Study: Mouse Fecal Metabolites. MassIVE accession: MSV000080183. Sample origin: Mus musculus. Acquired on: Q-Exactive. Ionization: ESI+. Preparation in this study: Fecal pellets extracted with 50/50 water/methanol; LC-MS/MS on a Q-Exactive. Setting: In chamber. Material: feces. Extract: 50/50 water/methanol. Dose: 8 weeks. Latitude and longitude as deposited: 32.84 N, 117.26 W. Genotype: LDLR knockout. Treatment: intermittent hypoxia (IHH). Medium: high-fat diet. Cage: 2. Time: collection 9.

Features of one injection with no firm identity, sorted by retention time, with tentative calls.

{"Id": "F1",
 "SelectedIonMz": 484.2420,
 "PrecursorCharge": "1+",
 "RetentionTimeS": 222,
 "msms": [[81.070,108,"C6H9+"],[86.096,102,"C5H12N+"],[93.071,101,"C7H9+"],[95.085,175,"C7H11+"],[107.086,148,"C8H11+"],[109.101,133,"C8H13+"],[119.086,114,"C9H11+"],[121.101,138,"C9H13+"],[123.080,88,"C8H11O+"],[126.022,93],[133.101,107,"C10H13+"],[135.117,87,"C10H15+"],[145.101,123,"C11H13+"],[147.117,131,"C11H15+"],[152.071,180,"C8H10NO2+"],[159.117,128,"C12H15+"],[166.086,155,"C9H12NO2+"],[168.102,113,"C9H14NO2+"],[173.133,108,"C13H17+"],[180.102,596,"C10H14NO2+"],[194.081,230,"C10H12NO3+"],[303.169,95,"C17H23N2O3+"],[331.164,214,"C18H23N2O4+"],[353.247,106,"C24H33O2+"],[359.160,999,"C19H23N2O5+"],[360.164,252],[371.258,114],[389.268,93]]}
ID: Likely formula C26H33N3O6 ([M+H]+, ion C26H34N3O6+). Likely class: Tetrapyrroles and derivatives. This scan alone may not settle the call. (p = 0.84)

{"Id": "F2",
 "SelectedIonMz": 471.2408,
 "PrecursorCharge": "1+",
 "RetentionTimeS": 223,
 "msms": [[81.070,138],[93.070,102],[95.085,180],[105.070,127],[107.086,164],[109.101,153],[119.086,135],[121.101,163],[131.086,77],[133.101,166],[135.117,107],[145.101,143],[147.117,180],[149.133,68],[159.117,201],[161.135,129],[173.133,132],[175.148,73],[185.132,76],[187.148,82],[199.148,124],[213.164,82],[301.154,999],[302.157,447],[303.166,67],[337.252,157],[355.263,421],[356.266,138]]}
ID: Ion formula probably C24H39O7S+.

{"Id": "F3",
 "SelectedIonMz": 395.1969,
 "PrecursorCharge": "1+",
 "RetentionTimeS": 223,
 "msms": [[81.070,47,"C6H9+"],[93.070,24],[95.085,37],[107.085,31],[109.101,56,"C8H13+"],[119.086,22],[120.081,69,"C8H10N+"],[121.101,27],[124.076,153,"C7H10NO+"],[133.101,26],[145.101,26],[147.117,23],[157.101,22],[159.117,35],[161.132,22],[173.132,20],[198.091,39],[212.107,63,"C14H14NO+"],[226.122,66,"C15H16NO+"],[227.126,20],[254.117,32],[270.112,52,"C16H16NO3+"],[271.120,999,"C16H17NO3+•"],[272.126,755,"C16H18NO3+"],[273.130,132],[379.299,26],[395.197,436,"precursor"]]}
ID: Ion formula probably C23H27N2O4+. (p = 0.81)

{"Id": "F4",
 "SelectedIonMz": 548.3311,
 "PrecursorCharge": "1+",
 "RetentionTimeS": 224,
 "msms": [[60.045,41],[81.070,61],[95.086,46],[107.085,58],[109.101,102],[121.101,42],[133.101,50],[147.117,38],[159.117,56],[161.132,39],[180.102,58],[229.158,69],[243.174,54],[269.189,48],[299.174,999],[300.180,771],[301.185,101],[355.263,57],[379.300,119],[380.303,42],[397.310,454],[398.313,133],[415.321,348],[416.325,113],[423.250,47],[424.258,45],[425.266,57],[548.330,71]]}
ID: Ion formula probably C32H43N4O4+. The selected precursor is its M+1 isotope peak. (p = 0.65)

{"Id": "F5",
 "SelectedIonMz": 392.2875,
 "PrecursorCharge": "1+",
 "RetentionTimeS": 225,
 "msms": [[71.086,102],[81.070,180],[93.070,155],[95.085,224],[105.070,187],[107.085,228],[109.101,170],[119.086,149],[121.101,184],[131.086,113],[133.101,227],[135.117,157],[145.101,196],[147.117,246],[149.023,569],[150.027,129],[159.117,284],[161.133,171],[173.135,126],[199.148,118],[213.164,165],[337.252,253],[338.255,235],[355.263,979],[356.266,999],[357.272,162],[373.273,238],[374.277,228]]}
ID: The ion is C24H39O4+. Likely class: Steroids and steroid derivatives. The selected precursor is its M+1 isotope peak. (p = 0.97)

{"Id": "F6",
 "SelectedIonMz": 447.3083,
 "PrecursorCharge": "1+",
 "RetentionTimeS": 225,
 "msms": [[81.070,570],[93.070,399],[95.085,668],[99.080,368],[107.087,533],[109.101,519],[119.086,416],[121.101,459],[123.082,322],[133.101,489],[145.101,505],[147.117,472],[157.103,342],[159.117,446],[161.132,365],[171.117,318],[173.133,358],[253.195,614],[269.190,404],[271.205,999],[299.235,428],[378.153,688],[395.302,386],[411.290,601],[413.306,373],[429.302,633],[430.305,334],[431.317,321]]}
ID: Fragments with one fitting formula: 173.133 C13H17+, 171.117 C13H15+, 161.132 C12H17+, 159.117 C12H15+, 147.117 C11H15+, 145.101 C11H13+, 133.101 C10H13+, 121.101 C9H13+, 119.086 C9H11+, 109.101 C8H13+, 95.085 C7H11+, 93.070 C7H9+, 81.070 C6H9+. Formula: undetermined. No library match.

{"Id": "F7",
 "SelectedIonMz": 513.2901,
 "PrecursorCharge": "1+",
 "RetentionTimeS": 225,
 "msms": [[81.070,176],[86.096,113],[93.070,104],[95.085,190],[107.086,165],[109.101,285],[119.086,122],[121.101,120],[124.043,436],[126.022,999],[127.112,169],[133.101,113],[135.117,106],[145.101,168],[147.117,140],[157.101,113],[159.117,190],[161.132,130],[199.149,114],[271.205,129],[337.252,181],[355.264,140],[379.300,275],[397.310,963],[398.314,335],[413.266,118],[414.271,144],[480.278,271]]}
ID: Fragments with one fitting formula: 161.132 C12H17+, 159.117 C12H15+, 157.101 C12H13+, 147.117 C11H15+, 145.101 C11H13+, 135.117 C10H15+, 133.101 C10H13+, 121.101 C9H13+, 119.086 C9H11+, 109.101 C8H13+, 107.086 C8H11+, 95.085 C7H11+, 93.070 C7H9+, 86.096 C5H12N+, 81.070 C6H9+. Formula: undetermined. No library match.

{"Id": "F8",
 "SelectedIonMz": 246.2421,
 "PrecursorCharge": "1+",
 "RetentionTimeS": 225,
 "msms": [[57.070,25,"C4H9+"],[70.065,28],[71.086,8,"C5H11+"],[81.071,10,"C6H9+"],[85.102,9,"C6H13+"],[88.076,72],[93.071,11,"C7H9+"],[95.086,13,"C7H11+"],[102.092,25],[105.071,11],[106.086,62],[119.086,15],[121.102,8],[124.087,181],[131.087,8],[133.103,11],[145.101,13],[147.119,9],[153.057,9],[159.119,8],[187.151,11],[201.164,13],[211.151,8],[224.127,8],[228.232,63,"C14H30NO+ loss of H2O"],[229.163,9],[229.238,10],[246.242,999,"precursor"]]}
ID: The ion is C14H32NO2+. (p = 0.97)

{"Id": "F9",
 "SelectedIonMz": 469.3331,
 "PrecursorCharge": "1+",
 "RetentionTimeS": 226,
 "msms": [[81.070,194,"C6H9+"],[93.070,168,"C7H9+"],[95.085,227,"C7H11+"],[105.070,108,"C8H9+"],[107.086,257,"C8H11+"],[109.101,243,"C8H13+"],[119.086,204,"C9H11+"],[121.101,225,"C9H13+"],[123.117,123,"C9H15+"],[125.096,97,"C8H13O+"],[131.086,98,"C10H11+"],[133.101,184,"C10H13+"],[135.117,180,"C10H15+"],[145.101,190,"C11H13+"],[147.117,211,"C11H15+"],[157.103,117],[159.117,241,"C12H15+"],[161.132,159,"C12H17+"],[171.117,103,"C13H15+"],[173.133,155,"C13H17+"],[175.148,112,"C13H19+"],[187.148,129,"C14H19+"],[199.148,106,"C15H19+"],[301.154,999],[302.157,210],[355.263,191,"C24H35O2+"],[397.311,98,"C27H41O2+ loss of C3H4O2"],[415.321,96,"C27H43O3+ loss of C3H2O"]]}
ID: The ion is C30H45O4+. (p = 0.99)

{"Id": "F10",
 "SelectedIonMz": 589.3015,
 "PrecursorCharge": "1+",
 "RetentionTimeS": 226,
 "msms": [[121.089,28],[180.102,49,"C10H14NO2+"],[211.123,33],[299.138,715,"C17H19N2O3+"],[300.141,29],[301.154,126,"C17H21N2O3+"],[333.183,213],[334.187,64],[343.165,202,"C19H23N2O4+"],[346.191,395,"C22H24N3O+"],[347.194,111],[348.207,446,"C22H26N3O+"],[349.210,123],[392.197,155,"C23H26N3O3+"],[393.200,50],[397.310,39],[405.204,101],[406.212,283,"C24H28N3O3+"],[407.216,74],[421.236,176],[422.240,56],[447.215,69,"C28H31O5+"],[448.220,31],[464.218,999,"C26H30N3O5+"],[465.224,795,"C28H33O6+"],[466.233,872,"C26H32N3O5+"],[467.237,65],[589.301,337,"precursor"]]}
ID: Likely formula C33H40N4O6 ([M+H]+, ion C33H41N4O6+). Likely class: Tetrapyrroles and derivatives. (p = 0.86).
Candidates for C33H40N4O6 [M+H]+, with the chance of each: CC=C1C(=CC2=NC(=Cc3[nH]c(CC4NC(=O)C(CC)=C4C)c(C)c3CCC(=O)O)C(CCC(=O)O)=C2C)NC(=O)C1C (in silico), p=13% | something else, p=87%

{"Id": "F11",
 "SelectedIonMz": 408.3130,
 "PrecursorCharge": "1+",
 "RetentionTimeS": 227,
 "msms": [[81.070,58,"C6H9+"],[93.070,33],[95.085,53,"C7H11+"],[105.070,49,"C8H9+"],[107.086,63,"C8H11+"],[119.086,46,"C9H11+"],[121.101,35],[133.101,51,"C10H13+"],[135.117,33],[145.101,70,"C11H13+"],[147.117,51,"C11H15+"],[157.101,34],[159.117,80,"C12H15+"],[185.132,34],[199.148,50,"C15H19+"],[213.164,92,"C16H21+"],[227.179,50],[241.195,48],[245.153,46],[313.215,44,"C21H29O2+ loss of C3H13NO2"],[319.241,45,"C24H31+ loss of H11NO4"],[337.252,56,"C24H33O+ loss of H9NO3"],[354.250,33],[355.263,999,"C24H35O2+ loss of 2 H2O + NH3"],[356.266,327],[357.270,38],[373.273,297,"C24H37O3+ loss of H2O + NH3"],[374.277,103]]}
ID: Tentatively 7alpha-hydroxy-3-oxo-5beta-cholan-24-oate, CC(CCC(=O)O)C1CCC2C3C(O)CC4CC(=O)CCC4(C)C3CCC12C or a related isomer (C24H38O4, [M+NH4]+). Likely class: Steroids and steroid derivatives. (p = 0.68).
Candidates for C24H38O4 [M+NH4]+, with the chance of each: Apocholic acid, CC(CCC(=O)O)C1CCC2=C3CCC4CC(O)CCC4(C)C3CC(O)C21C, p=30% | 7alpha-hydroxy-3-oxo-5beta-cholan-24-oate, CC(CCC(=O)O)C1CCC2C3C(O)CC4CC(=O)CCC4(C)C3CCC12C, p=12% | something else, p=58%

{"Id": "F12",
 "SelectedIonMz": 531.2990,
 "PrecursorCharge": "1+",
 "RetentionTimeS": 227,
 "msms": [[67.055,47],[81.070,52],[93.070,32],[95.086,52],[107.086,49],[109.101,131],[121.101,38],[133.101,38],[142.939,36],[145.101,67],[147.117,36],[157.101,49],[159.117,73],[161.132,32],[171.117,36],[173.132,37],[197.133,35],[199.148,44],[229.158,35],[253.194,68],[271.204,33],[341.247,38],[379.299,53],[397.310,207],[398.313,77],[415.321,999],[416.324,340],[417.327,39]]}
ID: Likely formula C27H46O8S ([M+H]+, ion C27H47O8S+).

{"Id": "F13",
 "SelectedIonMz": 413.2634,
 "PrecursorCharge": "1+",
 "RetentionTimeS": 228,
 "msms": [[67.054,53,"C5H7+"],[81.070,110,"C6H9+"],[93.070,54,"C7H9+"],[95.085,98,"C7H11+"],[107.085,86,"C8H11+"],[109.101,160,"C8H13+"],[119.086,44,"C9H11+"],[121.101,63,"C9H13+"],[133.101,60,"C10H13+"],[135.117,47,"C10H15+"],[145.101,94,"C11H13+"],[147.117,67,"C11H15+"],[157.101,73,"C12H13+"],[159.117,107,"C12H15+"],[161.132,49,"C12H17+"],[171.117,47,"C13H15+"],[173.132,58,"C13H17+"],[185.133,46,"C14H17+"],[197.133,55,"C15H17+"],[199.148,50,"C15H19+"],[211.148,40,"C16H19+"],[253.195,85,"C19H25+"],[269.190,41,"C19H25O+"],[271.205,56],[379.300,92],[395.295,49],[397.310,350],[413.266,999,"precursor"]]}
ID: Likely formula C24H38O4 ([M+Na]+, ion C24H38NaO4+). Likely class: Steroids and steroid derivatives. (p = 0.85).
Candidates for C24H38O4 [M+Na]+, with the chance of each: Apocholic acid, CC(CCC(=O)O)C1CCC2=C3CCC4CC(O)CCC4(C)C3CC(O)C21C, p=18% | CC(CCC(=O)O)C1CCC2C3CC(=O)C4CC(O)CCC4(C)C3CCC12C, p=10% | 3a,7k-chenodeoxy-cholic-acid, CC(CCC(=O)O)C1CCC2C3C(=O)CC4CC(O)CCC4(C)C3CCC12C, p=8% | 3beta-Hydroxy-11-oxo-5beta-cholan-24-oic Acid, CC(CCC(=O)O)C1CCC2C3CCC4CC(O)CCC4(C)C3C(=O)CC12C, p=3% | something else, p=61%

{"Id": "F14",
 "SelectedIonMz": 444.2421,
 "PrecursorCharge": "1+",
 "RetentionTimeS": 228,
 "msms": [[81.070,136,"C6H9+"],[86.096,123,"C5H12N+"],[87.055,160],[88.039,144,"C3H6NO2+"],[93.070,128,"C7H9+"],[95.085,210,"C7H11+"],[107.085,138,"C8H11+"],[109.101,395,"C8H13+"],[121.101,497,"C9H13+"],[123.117,207,"C9H15+"],[126.022,721,"C2H8NO3S+"],[131.086,180,"C10H11+"],[133.061,362],[133.101,163,"C10H13+"],[135.117,202,"C10H15+"],[149.133,264,"C11H17+"],[161.132,122,"C12H17+"],[191.143,146,"C13H19O+"],[264.126,260,"C11H22NO4S+"],[273.221,206,"C19H29O+"],[285.184,728,"C19H25O2+"],[301.215,172,"C20H29O2+"],[316.157,237,"C15H26NO4S+"],[340.190,131,"C21H26NO3+"],[398.236,999,"C21H36NO4S+ loss of CH2O2"],[399.237,348],[400.221,246],[426.231,202,"C22H36NO5S+ loss of H2O"]]}
ID: Likely formula C22H37NO6S ([M+H]+, ion C22H38NO6S+). (p = 0.85)

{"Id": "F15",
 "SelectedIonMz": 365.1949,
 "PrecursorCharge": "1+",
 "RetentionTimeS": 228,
 "msms": [[81.070,210,"C6H9+"],[95.085,217,"C7H11+"],[107.085,256,"C8H11+"],[109.101,208,"C8H13+"],[119.086,206,"C9H11+"],[133.102,175,"C10H13+"],[135.117,226,"C10H15+"],[145.101,199,"C11H13+"],[147.117,228,"C11H15+"],[151.075,274,"C9H11O2+"],[159.117,410,"C12H15+"],[173.132,216,"C13H17+"],[187.112,211,"C13H15O+"],[255.174,342,"C18H23O+"],[257.190,280,"C18H25O+"],[267.174,223,"C19H23O+ loss of CH6O5"],[273.184,341,"C18H25O2+ loss of C2H4O4"],[283.173,367],[285.184,574,"C19H25O2+ loss of CH4O4"],[301.179,438,"C19H25O3+ loss of CH2O2 + H2O"],[303.195,337,"C19H27O3+ loss of CH2O3"],[311.205,243],[319.191,170,"C19H27O4+ loss of CH2O2"],[329.178,256],[329.216,430],[347.190,999],[347.226,409],[348.193,249]]}
ID: Likely formula C20H28O6 ([M+H]+, ion C20H29O6+). (p = 0.81)

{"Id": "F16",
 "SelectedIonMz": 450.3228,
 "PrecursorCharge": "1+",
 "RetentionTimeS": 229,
 "msms": [[81.070,388,"C6H9+"],[93.070,132,"C7H9+"],[95.086,206,"C7H11+"],[99.080,339,"C6H11O+"],[105.070,120,"C8H9+"],[107.086,215,"C8H11+"],[109.101,201,"C8H13+"],[119.085,119,"C9H11+"],[121.101,174,"C9H13+"],[125.096,103,"C8H13O+"],[131.086,114,"C10H11+"],[133.101,182,"C10H13+"],[135.117,132,"C10H15+"],[145.101,209,"C11H13+"],[147.117,144,"C11H15+"],[157.101,148,"C12H13+"],[159.117,199,"C12H15+"],[161.133,119,"C12H17+"],[171.117,95,"C13H15+"],[173.133,121,"C13H17+"],[185.133,108,"C14H17+"],[199.148,109,"C15H19+"],[213.164,177,"C16H21+"],[253.195,120],[271.205,199,"C19H27O+"],[355.263,999,"C24H35O2+ loss of C2H9NO3"],[356.266,322],[373.273,319,"C24H37O3+ loss of C2H7NO2"]]}
ID: Ion formula probably C26H44NO5+. (p = 0.50)

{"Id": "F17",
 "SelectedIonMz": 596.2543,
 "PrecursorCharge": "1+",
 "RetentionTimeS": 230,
 "msms": [[85.065,63,"C5H9O+"],[86.096,43,"C5H12N+"],[95.085,44,"C7H11+"],[107.086,53,"C8H11+"],[126.022,999,"C2H8NO3S+"],[128.018,47,"CH6NO6+"],[137.060,69,"C8H9O2+"],[159.117,85,"C12H15+"],[167.071,46,"C9H11O3+"],[180.102,78,"C10H14NO2+"],[199.148,59,"C15H19+"],[208.064,111,"C7H14NO4S+"],[209.133,126,"C16H17+"],[213.164,69,"C16H21+"],[227.143,112,"C16H19O+"],[227.183,57,"C14H27S+"],[319.242,137,"C24H31+"],[320.251,46],[337.252,349,"C24H33O+"],[338.255,106],[355.262,102,"C24H35O2+"],[356.267,46],[462.267,412,"C22H40NO9+"],[463.270,132],[464.279,61],[480.278,348],[481.280,188],[482.279,62,"C22H44NO8S+"]]}
ID: Tentatively 3-Sulfocholyltaurine, CC(CCC(=O)NCCS(=O)(=O)O)C1CCC2C3C(O)CC4CC(OS(=O)(=O)O)CCC4(C)C3CC(O)C12C or a related isomer (C26H45NO10S2, [M+H]+). Likely class: Steroids and steroid derivatives. (p = 0.51).
Candidates for C26H45NO10S2 [M+H]+, with the chance of each: 3-Sulfocholyltaurine, CC(CCC(=O)NCCS(=O)(=O)O)C1CCC2C3C(O)CC4CC(OS(=O)(=O)O)CCC4(C)C3CC(O)C12C, p=13% | CC(CCC(=O)NCCS(=O)(=O)O)C1CCC2C3C(OS(=O)(=O)O)CC4CC(O)CCC4(C)C3CC(O)C12C, p=6% | CC(CCC(=O)NCCS(=O)(=O)O)C1CCC2C3C(OS(=O)(=O)O)C(O)C4CC(O)CCC4(C)C3CCC12C, p=3% | something else, p=78%

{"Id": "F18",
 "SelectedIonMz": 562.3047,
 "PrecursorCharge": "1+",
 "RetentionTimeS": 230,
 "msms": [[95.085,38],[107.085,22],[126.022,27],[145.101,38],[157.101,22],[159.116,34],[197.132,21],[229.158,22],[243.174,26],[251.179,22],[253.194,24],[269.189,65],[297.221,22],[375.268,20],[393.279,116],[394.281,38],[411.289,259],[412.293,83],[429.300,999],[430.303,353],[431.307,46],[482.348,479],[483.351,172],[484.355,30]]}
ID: Ion formula probably C27H48NO9S+.

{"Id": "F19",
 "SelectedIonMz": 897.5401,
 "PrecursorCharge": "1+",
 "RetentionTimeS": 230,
 "msms": [[81.070,30],[95.085,34],[107.085,49,"C8H11+"],[119.086,34],[121.101,35],[133.101,45,"C10H13+"],[135.117,32],[145.101,41,"C11H13+"],[147.117,57,"C11H15+"],[159.117,66,"C12H15+"],[161.132,48,"C12H17+"],[199.148,39],[211.148,42,"C16H19+"],[213.164,62,"C16H21+"],[225.164,30],[227.179,33],[241.195,30],[245.154,38],[247.169,71,"C16H23O2+"],[259.169,40,"C17H23O2+"],[261.184,73],[319.241,42],[337.252,69],[355.263,941],[356.266,271],[373.273,999],[374.277,281],[375.280,30]]}
ID: Ion formula probably C48H78N2NaO12+. Another ion of the same compound would help confirm this. (p = 0.58)
